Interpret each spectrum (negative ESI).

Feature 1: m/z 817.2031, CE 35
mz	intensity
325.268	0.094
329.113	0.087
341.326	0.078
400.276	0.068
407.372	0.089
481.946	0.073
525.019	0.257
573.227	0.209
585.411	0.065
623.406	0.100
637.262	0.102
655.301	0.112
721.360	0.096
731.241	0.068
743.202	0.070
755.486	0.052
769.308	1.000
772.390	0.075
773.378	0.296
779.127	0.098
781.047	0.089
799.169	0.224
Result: Ion formula probably C34H41O23-. A better scan would help confirm this. Some main peaks are unassigned, so the spectrum may be mixed. Retention time: 2069 s.

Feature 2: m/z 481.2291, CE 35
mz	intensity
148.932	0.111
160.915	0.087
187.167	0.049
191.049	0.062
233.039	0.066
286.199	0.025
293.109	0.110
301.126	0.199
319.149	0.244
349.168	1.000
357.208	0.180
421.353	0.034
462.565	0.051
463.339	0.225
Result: Ion formula probably C21H37O12-. A better scan would help confirm this. Retention time: 2074 s.

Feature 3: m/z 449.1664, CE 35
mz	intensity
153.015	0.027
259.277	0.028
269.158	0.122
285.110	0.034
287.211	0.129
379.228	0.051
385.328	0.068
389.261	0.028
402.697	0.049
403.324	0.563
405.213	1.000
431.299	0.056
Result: Ion formula probably C19H29O12-. A better scan would help confirm this. Some main peaks are unassigned, so the spectrum may be mixed. Retention time: 2075 s.

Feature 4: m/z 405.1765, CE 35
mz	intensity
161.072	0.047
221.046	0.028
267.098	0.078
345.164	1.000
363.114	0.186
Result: Ion formula probably C18H29O10-. A better scan would help confirm this. Some main peaks are unassigned, so the spectrum may be mixed. Retention time: 2076 s.

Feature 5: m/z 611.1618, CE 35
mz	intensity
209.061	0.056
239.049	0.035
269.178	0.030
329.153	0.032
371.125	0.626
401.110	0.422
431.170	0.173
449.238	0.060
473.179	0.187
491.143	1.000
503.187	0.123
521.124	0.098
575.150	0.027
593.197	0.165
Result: Ion formula probably C27H31O16-. A better scan would help confirm this. Retention time: 2080 s.
Candidates for C27H32O16 [M-H]-, with the chance of each: Hydroxysafflor Yellow A, O=C1C(=C(O)C=Cc2ccc(O)cc2)C(O)=C(C2OC(CO)C(O)C(O)C2O)C(=O)C1(O)C1OC(CO)C(O)C(O)C1O, p=27%; not listed, p=73%
Assigned peaks: 209.061 C14H9O2-; 401.110 C17H21O11-; 431.170 C23H27O8-; 491.143 C20H27O14-

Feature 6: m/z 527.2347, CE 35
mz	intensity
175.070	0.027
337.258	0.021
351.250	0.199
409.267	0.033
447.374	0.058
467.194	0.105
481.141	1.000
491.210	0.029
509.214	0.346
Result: Ion formula probably C22H39O14-. A better scan would help confirm this. Some main peaks are unassigned, so the spectrum may be mixed. Retention time: 2082 s.

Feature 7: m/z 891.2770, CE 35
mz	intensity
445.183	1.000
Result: Ion formula probably C38H51O24-. A better scan would help confirm this. Retention time: 2093 s.
Assigned peaks: 445.183 C31H25O3-

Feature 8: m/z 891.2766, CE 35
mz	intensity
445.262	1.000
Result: Ion formula probably C38H51O24-. A better scan would help confirm this. Retention time: 2095 s.

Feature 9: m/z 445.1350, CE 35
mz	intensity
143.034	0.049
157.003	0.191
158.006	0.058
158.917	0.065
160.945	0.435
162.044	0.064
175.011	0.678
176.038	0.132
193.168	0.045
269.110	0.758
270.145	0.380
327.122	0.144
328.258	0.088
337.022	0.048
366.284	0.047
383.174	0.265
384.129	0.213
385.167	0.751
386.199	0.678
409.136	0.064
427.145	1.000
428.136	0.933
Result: Ion formula probably C19H25O12-. A better scan would help confirm this. Some main peaks are unassigned, so the spectrum may be mixed. Retention time: 2095 s.

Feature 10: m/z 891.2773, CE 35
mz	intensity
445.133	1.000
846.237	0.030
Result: Ion formula probably C38H51O24-. Retention time: 2097 s.
Assigned peaks: 445.133 C19H25O12-

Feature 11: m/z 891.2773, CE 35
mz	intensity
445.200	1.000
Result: Ion formula probably C38H51O24-. A better scan would help confirm this. Retention time: 2098 s.

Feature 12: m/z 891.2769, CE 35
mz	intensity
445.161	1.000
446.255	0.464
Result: Ion formula probably C38H51O24-. A better scan would help confirm this. Retention time: 2100 s.
Assigned peaks: 445.161 C34H21O-

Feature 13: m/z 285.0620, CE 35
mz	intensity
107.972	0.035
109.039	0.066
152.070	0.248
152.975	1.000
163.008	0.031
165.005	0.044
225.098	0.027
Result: Formula candidates: C10H13ClF3N2O2- 0.57. The first would be C10H14ClF3N2O2 as [M-H]-. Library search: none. Retention time: 2110 s.

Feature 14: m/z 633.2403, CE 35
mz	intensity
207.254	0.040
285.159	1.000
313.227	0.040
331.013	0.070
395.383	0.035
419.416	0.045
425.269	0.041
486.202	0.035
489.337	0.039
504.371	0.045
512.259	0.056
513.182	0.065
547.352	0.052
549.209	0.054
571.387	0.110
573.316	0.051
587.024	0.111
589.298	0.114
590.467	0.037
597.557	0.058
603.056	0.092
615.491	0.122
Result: Ion formula probably C28H41O16-. A better scan would help confirm this. Some main peaks are unassigned, so the spectrum may be mixed. Retention time: 2121 s.

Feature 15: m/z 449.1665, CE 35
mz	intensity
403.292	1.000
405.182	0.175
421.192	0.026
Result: Ion formula probably C19H29O12-. A better scan would help confirm this. Some main peaks are unassigned, so the spectrum may be mixed. Retention time: 2123 s.

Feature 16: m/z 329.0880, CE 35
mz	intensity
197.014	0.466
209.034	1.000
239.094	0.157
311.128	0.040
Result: Ion formula probably C14H17O9-. A better scan would help confirm this. Some main peaks are unassigned, so the spectrum may be mixed. Retention time: 2129 s.

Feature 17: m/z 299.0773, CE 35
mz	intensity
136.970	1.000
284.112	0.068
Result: Ion formula probably C13H15O8-. May be an in-source fragment. Some main peaks are unassigned, so the spectrum may be mixed. Retention time: 2132 s.

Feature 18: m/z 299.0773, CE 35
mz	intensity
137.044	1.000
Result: Ion formula probably C13H15O8-. May be an in-source fragment. Retention time: 2134 s.

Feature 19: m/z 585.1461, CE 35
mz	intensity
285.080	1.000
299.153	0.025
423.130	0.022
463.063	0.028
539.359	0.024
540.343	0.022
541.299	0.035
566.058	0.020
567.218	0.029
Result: Formula: undetermined. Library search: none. Retention time: 2134 s.

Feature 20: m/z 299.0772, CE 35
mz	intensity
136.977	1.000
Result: Ion formula probably C13H15O8-. May be an in-source fragment. Some main peaks are unassigned, so the spectrum may be mixed. Retention time: 2136 s.

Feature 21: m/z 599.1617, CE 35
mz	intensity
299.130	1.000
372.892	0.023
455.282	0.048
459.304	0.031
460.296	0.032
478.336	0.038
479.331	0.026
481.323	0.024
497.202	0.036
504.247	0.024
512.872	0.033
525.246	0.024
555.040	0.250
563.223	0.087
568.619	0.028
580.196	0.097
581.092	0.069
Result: Ion formula probably C26H31O16-. Retention time: 2137 s.
Assigned peaks: 299.130 C18H19O4-

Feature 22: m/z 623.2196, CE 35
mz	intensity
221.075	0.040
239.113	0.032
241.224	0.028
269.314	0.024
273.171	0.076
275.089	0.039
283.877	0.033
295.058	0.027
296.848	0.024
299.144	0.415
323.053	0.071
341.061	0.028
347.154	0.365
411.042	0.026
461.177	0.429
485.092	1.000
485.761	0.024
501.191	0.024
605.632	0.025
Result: Formula candidates: C27H35N4O13- 0.14. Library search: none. Retention time: 2148 s.

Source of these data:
Listed for the study as a whole: Petroselinum crispum, blank sample
MS platform: LTQ-FT (Thermo Fisher Scientific)
Run details: organism: Petroselinum crispum; cultivar: Paramount; treatment: greenhouse grown, 34S labeled; tissue: shoot
Project: LC-MS analysis of parsley
Repository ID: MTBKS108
